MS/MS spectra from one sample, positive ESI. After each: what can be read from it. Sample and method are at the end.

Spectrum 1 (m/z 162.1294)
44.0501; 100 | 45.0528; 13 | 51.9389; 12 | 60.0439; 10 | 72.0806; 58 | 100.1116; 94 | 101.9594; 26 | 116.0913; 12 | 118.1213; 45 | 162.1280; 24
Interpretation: Low-mass fragments fit 100.1116 C6H14N+, 72.0806 C4H10N+, 44.0501 C2H6N+. No confident formula. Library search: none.

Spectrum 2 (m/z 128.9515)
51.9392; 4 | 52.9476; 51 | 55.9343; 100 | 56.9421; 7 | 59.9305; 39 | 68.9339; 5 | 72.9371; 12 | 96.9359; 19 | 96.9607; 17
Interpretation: Likely inorganic or metal-containing ion. Estimated probability 0.80.

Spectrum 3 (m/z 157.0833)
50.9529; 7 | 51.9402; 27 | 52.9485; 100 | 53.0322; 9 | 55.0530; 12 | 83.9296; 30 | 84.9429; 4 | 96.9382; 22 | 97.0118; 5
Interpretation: Likely inorganic or metal-containing ion. Estimated probability 0.80.

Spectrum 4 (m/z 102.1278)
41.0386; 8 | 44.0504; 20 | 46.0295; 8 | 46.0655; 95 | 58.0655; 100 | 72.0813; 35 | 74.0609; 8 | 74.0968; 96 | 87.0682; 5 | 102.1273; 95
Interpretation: [M+H]+ of C6H15N, probably Triethylamine, CCN(CC)CC. Estimated probability 0.80.
Possible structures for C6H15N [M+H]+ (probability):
Triethylamine, CCN(CC)CC, p=0.80
not listed, p=0.20
Assigned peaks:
m/z 41.0386 C3H5+
m/z 46.0655 C2H8N+
m/z 58.0655 C3H8N+
m/z 72.0813 C4H10N+
m/z 74.0968 C4H12N+
m/z 102.1273 precursor

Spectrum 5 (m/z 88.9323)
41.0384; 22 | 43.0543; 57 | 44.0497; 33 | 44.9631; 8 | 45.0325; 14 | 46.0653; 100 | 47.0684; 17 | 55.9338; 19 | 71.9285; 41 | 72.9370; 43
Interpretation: Likely iron adduct ion: FeHO2+. Estimated probability 0.97.

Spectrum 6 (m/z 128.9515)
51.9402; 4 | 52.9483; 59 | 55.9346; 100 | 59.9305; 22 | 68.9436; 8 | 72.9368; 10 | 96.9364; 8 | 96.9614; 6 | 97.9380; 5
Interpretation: Likely inorganic or metal-containing ion. Estimated probability 0.80.

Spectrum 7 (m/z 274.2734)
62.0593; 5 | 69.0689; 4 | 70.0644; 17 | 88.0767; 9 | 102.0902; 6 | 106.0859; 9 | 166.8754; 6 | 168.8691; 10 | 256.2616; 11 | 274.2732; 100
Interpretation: [M+H]+ of C16H35NO2; a weak lead is Lauryldiethanolamine, CCCCCCCCCCCCN(CCO)CCO or something close to it. Estimated probability 0.60.
Possible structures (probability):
Lauryldiethanolamine, CCCCCCCCCCCCN(CCO)CCO as [M+H]+, p=0.39
Palmitic acid, CCCCCCCCCCCCCCCC(=O)O as [M+NH4]+, p=0.06
not listed, p=0.55
Assigned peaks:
m/z 62.0593 C2H8NO+
m/z 69.0689 C5H9+
m/z 70.0644 C4H8N+
m/z 102.0902 C5H12NO+
m/z 106.0859 C4H12NO2+
m/z 256.2616 C16H34NO+
m/z 274.2732 precursor

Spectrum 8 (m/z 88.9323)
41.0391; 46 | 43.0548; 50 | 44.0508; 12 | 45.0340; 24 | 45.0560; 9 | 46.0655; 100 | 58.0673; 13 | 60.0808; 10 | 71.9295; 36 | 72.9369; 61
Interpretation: Likely iron adduct ion: FeHO2+. Estimated probability 0.97.

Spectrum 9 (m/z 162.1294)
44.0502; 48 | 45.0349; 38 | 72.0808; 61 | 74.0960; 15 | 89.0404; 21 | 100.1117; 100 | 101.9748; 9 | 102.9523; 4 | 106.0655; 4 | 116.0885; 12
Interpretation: Losses from the precursor: C2H6O to 116.0885. Low-mass fragments fit 100.1117 C6H14N+, 74.0960 C4H12N+, 72.0808 C4H10N+, 44.0502 C2H6N+. No confident formula. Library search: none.

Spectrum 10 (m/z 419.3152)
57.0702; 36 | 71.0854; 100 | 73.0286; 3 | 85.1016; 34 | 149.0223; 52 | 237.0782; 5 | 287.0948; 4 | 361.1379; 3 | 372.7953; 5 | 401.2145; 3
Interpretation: Candidate ion formulas, none certain: C26H43O4+ 0.81. Top candidate: [M+H]+ of C26H42O4. If C26H43O4+: main product ions: 149.0223 C8H5O3+, 85.1016 C6H13+, 71.0854 C5H11+, 57.0702 C4H9+. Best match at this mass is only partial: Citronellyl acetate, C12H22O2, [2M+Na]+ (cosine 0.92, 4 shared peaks).

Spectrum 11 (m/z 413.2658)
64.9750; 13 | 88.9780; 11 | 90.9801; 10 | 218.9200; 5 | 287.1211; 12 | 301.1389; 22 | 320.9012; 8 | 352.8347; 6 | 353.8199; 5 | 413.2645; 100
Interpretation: Ion formula probably C24H38NaO4+.

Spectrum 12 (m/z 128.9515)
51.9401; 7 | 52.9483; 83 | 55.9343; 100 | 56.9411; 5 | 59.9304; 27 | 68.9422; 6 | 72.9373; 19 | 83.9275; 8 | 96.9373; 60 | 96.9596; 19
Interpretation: Likely inorganic or metal-containing ion. Estimated probability 0.80.

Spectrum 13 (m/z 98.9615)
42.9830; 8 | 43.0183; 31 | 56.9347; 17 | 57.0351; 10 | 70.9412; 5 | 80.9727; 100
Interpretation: Likely inorganic or metal-containing ion. Estimated probability 0.80.

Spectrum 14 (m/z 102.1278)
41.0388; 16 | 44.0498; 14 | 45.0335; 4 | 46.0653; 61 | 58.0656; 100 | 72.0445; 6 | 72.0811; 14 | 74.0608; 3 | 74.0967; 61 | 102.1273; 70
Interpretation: [M+H]+ of C6H15N, probably Triethylamine, CCN(CC)CC. Class: Organonitrogen compounds. Estimated probability 0.80.
Possible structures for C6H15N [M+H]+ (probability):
Triethylamine, CCN(CC)CC, p=0.80
not listed, p=0.20
Assigned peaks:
m/z 41.0388 C3H5+
m/z 44.0498 C2H6N+
m/z 46.0653 C2H8N+
m/z 58.0656 C3H8N+
m/z 72.0811 C4H10N+
m/z 74.0967 C4H12N+
m/z 102.1273 precursor

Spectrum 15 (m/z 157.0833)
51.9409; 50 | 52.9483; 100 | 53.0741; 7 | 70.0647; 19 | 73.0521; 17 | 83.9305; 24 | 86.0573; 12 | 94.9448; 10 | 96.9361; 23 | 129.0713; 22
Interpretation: Likely inorganic or metal-containing ion. Estimated probability 0.80.

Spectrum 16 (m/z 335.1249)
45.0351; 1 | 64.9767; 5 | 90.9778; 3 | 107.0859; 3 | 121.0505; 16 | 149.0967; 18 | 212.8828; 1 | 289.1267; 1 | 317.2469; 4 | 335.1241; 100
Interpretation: Low-mass fragments fit 149.0967 C10H13O+, 107.0859 C8H11+. No confident formula. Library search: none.

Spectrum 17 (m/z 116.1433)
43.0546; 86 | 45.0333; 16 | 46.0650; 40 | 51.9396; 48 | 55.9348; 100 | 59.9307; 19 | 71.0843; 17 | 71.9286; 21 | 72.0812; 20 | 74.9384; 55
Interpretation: Ion C7H18N+, likely [M+H]+ of C7H17N; structure open. Some main peaks are unassigned, so the spectrum may be mixed.

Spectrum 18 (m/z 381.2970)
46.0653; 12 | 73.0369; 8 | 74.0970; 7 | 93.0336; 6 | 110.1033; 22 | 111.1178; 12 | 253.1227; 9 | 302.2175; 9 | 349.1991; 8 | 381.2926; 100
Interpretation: Low-mass fragments fit 93.0336 C6H5O+, 74.0970 C4H12N+, 46.0653 C2H8N+. No confident formula. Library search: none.

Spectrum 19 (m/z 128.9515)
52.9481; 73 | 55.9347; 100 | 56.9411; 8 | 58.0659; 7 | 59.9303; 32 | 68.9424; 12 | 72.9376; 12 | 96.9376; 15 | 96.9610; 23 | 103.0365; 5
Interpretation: Likely inorganic or metal-containing ion. Estimated probability 0.80.

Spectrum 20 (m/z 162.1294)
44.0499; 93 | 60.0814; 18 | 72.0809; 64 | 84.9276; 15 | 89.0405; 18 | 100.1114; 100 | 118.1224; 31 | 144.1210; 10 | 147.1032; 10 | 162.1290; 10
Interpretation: Low-mass fragments fit 100.1114 C6H14N+, 72.0809 C4H10N+, 44.0499 C2H6N+. No confident formula. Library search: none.

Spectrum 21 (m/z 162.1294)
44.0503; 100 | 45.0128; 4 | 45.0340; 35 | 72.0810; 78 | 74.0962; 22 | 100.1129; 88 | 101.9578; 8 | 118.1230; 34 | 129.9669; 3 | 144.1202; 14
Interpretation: Low-mass fragments fit 74.0962 C4H12N+, 72.0810 C4H10N+, 44.0503 C2H6N+. No confident formula. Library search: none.

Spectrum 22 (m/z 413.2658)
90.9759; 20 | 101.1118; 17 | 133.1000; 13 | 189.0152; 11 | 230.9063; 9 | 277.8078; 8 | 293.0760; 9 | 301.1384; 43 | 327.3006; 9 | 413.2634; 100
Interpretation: [M+Na]+ of C24H38O4; a weak lead is Diisooctyl phthalate, CC(C)CCCCCOC(=O)c1ccccc1C(=O)OCCCCCC(C)C or something close to it.

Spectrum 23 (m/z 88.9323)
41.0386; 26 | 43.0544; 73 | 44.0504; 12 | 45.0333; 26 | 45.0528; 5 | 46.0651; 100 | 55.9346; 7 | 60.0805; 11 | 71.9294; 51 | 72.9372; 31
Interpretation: Likely iron adduct ion: FeHO2+. Estimated probability 0.97.

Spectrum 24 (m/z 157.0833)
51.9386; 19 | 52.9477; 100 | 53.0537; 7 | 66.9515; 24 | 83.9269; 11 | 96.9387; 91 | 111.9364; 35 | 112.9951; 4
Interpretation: Likely inorganic or metal-containing ion. Estimated probability 0.80.

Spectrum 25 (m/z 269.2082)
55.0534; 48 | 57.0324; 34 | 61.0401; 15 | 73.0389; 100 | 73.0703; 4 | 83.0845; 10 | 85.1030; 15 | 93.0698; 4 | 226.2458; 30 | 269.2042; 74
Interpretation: Low-mass fragments fit 83.0845 C6H11+, 57.0324 C3H5O+, 55.0534 C4H7+. No confident formula. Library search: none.

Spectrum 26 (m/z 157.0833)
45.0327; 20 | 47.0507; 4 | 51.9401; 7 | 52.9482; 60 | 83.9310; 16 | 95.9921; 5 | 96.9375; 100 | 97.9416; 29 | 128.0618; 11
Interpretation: Likely inorganic or metal-containing ion. Estimated probability 0.80.

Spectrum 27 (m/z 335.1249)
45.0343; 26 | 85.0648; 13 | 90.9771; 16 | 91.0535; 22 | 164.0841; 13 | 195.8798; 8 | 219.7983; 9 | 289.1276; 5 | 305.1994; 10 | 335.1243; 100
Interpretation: Low-mass fragments fit 91.0535 C7H7+, 45.0343 C2H5O+. Often a marker: 91.0535 (benzyl or tropylium); isomers are possible. No confident formula. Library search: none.

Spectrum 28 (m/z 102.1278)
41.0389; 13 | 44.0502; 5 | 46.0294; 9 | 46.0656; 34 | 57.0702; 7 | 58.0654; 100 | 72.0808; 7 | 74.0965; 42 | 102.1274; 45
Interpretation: [M+H]+ of C6H15N, probably Triethylamine, CCN(CC)CC. Estimated probability 0.80.
Possible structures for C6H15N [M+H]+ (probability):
Triethylamine, CCN(CC)CC, p=0.80
not listed, p=0.20
Assigned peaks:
m/z 41.0389 C3H5+
m/z 44.0502 C2H6N+
m/z 46.0656 C2H8N+
m/z 57.0702 C4H9+
m/z 58.0654 C3H8N+
m/z 72.0808 C4H10N+
m/z 74.0965 C4H12N+
m/z 102.1274 precursor

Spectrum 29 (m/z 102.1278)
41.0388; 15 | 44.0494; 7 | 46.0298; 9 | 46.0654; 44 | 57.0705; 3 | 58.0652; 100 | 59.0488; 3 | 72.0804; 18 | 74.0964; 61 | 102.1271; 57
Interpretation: [M+H]+ of C6H15N, probably Triethylamine, CCN(CC)CC. Class: Organonitrogen compounds. Estimated probability 0.80.
Possible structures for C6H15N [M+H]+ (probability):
Triethylamine, CCN(CC)CC, p=0.80
not listed, p=0.20
Assigned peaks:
m/z 41.0388 C3H5+
m/z 44.0494 C2H6N+
m/z 46.0654 C2H8N+
m/z 58.0652 C3H8N+
m/z 72.0804 C4H10N+
m/z 74.0964 C4H12N+
m/z 102.1271 precursor

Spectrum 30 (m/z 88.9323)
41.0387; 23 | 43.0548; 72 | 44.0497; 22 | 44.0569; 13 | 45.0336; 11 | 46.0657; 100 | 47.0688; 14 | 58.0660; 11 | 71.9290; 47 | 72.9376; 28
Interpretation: Likely iron adduct ion: FeHO2+. Estimated probability 0.97.

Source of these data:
Sample origin: Homo sapiens
MS platform: 6545 Q-TOF LC/MS
Study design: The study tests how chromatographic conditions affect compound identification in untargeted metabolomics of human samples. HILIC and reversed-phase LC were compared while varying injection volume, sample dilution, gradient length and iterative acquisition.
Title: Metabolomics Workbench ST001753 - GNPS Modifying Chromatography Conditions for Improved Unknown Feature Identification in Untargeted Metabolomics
Tags: GNPS
